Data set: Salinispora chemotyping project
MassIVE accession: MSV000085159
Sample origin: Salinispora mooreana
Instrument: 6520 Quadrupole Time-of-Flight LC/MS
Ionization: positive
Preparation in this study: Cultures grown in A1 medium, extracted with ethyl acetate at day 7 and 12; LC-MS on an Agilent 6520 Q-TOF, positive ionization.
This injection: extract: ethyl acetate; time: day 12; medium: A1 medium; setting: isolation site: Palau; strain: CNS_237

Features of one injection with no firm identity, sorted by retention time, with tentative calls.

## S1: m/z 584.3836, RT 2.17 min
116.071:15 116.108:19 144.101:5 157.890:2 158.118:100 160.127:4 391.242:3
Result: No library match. No formula scored well. Small ions: 158.118 C8H16NO2+, 116.108 C6H14NO+, 116.071 C5H10NO2+.

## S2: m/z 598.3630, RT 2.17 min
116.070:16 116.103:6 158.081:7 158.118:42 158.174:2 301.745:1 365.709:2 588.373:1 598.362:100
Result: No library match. No formula scored well. Small ions: 158.118 C8H16NO2+, 116.070 C5H10NO2+.

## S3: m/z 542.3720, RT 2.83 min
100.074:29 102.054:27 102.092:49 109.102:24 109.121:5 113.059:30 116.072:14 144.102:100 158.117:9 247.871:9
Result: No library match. No formula scored well. Small ions: 144.102 C7H14NO2+, 109.102 C8H13+, 102.092 C5H12NO+, 102.054 C4H8NO2+.

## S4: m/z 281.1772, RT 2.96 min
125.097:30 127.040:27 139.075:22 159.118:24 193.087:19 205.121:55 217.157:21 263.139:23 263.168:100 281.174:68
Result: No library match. No formula scored well. Small ions: 127.040 C6H7O3+, 125.097 C8H13O+.

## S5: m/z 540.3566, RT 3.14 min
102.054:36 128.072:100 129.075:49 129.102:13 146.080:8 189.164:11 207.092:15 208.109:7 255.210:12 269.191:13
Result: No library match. No formula scored well. Small ions: 146.080 C6H12NO3+, 102.054 C4H8NO2+.

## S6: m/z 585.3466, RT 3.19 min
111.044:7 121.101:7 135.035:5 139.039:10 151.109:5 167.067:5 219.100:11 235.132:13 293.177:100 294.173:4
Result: Possibly a dimer of the ion at 293.177. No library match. No formula scored well. Small ions: 139.039 C7H7O3+, 121.101 C9H13+, 111.044 C6H7O2+.

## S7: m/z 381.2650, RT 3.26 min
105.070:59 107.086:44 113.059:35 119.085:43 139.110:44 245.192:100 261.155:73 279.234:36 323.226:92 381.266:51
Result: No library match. No formula scored well. Small ions: 107.086 C8H11+, 105.070 C8H9+.

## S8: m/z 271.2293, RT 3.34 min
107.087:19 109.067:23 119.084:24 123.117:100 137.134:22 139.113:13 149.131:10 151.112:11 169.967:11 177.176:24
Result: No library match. Ranked ion formulas (unconfirmed): C16H31O3+ (score 0.34, explains 42%). Small ions: 139.113 C9H15O+.
